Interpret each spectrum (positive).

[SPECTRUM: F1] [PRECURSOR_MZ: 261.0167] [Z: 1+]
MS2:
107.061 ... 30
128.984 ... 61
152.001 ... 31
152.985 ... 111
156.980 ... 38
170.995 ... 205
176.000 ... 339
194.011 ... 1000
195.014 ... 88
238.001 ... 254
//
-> Ranked ion formulas (unconfirmed): C8H9N2O6S+, score 0.22. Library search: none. Observed at 6.9 min.

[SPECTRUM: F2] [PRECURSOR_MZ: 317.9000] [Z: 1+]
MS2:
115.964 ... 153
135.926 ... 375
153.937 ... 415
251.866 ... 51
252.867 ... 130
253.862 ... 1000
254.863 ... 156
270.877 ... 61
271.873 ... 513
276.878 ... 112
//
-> Reads as inorganic or metal-containing ion. Estimated probability 0.80. Observed at 6.9 min.

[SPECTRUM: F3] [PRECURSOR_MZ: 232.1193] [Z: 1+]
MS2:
83.061 ... 443 C4H7N2+ (C7H7N3O lost)
107.060 ... 156 C6H7N2+ (C5H7N3O lost)
120.949 ... 55
130.025 ... 221
148.087 ... 205 C8H10N3+ (C3H4N2O lost)
150.066 ... 1000 C7H8N3O+ (C4H6N2 lost)
151.070 ... 86
167.962 ... 88
173.031 ... 159
232.120 ... 391 C11H14N5O+ (precursor)
//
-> Likely formula C11H13N5O ([M+H]+, ion C11H14N5O+). Estimated probability 0.84. Observed at 6.9 min.

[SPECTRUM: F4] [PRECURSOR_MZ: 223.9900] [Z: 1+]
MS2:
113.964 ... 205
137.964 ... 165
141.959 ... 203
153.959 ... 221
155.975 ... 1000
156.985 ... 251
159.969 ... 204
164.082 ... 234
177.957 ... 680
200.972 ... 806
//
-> Reads as inorganic or metal-containing ion. Estimated probability 0.80. Observed at 6.9 min.

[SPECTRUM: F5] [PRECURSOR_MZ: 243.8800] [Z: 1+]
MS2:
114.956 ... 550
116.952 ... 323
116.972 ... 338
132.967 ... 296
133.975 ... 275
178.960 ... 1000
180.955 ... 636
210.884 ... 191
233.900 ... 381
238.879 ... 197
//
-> Reads as inorganic or metal-containing ion. Estimated probability 0.80. Observed at 6.9 min.

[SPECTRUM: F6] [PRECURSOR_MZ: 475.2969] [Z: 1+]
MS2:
57.071 ... 256 C4H9+
115.964 ... 64
129.833 ... 70
251.047 ... 985 C12H12O4P+
252.048 ... 94
307.109 ... 633 C16H20O4P+ (C12H24 lost)
363.172 ... 1000 C20H28O4P+ (C8H16 lost)
364.176 ... 103
387.389 ... 70
419.233 ... 231 C24H36O4P+ (C4H8 lost)
//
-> Likely formula C28H43O4P ([M+H]+, ion C28H44O4P+). Estimated probability 0.88. Observed at 6.9 min.
Chance of each structure for C28H43O4P [M+H]+: bis(2,4-ditert-butylphenyl) hydrogen phosphate, CC(C)(C)c1ccc(OP(=O)(O)Oc2ccc(C(C)(C)C)cc2C(C)(C)C)c(C(C)(C)C)c1, p=0.30; bis(2,6-ditert-butylphenyl) hydrogen phosphate, CC(C)(C)c1cccc(C(C)(C)C)c1OP(=O)(O)Oc1c(C(C)(C)C)cccc1C(C)(C)C, p=0.07; CC(C)(C)CC(C)(C)c1ccc(OP(=O)(O)Oc2ccc(C(C)(C)CC(C)(C)C)cc2)cc1, p=0.04; bis(3,5-ditert-butylphenyl) hydrogen phosphate, CC(C)(C)c1cc(OP(=O)(O)Oc2cc(C(C)(C)C)cc(C(C)(C)C)c2)cc(C(C)(C)C)c1, p=0.03; not listed, p=0.56

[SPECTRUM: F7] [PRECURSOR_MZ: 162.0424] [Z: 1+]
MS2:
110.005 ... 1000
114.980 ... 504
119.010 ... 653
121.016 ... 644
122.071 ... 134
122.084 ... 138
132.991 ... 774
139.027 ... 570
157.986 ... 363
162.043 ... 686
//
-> Formula: undetermined. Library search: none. Observed at 6.9 min.

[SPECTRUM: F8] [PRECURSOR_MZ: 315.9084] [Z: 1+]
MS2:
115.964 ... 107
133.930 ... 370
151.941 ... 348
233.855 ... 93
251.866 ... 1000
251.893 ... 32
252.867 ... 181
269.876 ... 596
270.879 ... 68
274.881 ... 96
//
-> Reads as inorganic or metal-containing ion. Estimated probability 0.80. Observed at 7.0 min.

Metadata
Organism: Mus musculus
Acquired on: Q Exactive
Preparation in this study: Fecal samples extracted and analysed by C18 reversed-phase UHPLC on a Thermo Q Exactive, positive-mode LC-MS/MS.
Latitude and longitude as deposited: 42.06 N, 87.67 W
Time: day 4 of sleep disruption
Strain: C57BL/6N
Medium: high-fat diet
Method: C18 RP UHPLC, Q Exactive, positive mode
Treatment: sleep disruption
Material: feces
Title: ONR MouseStudy
Tags: Sleep Disruption
MassIVE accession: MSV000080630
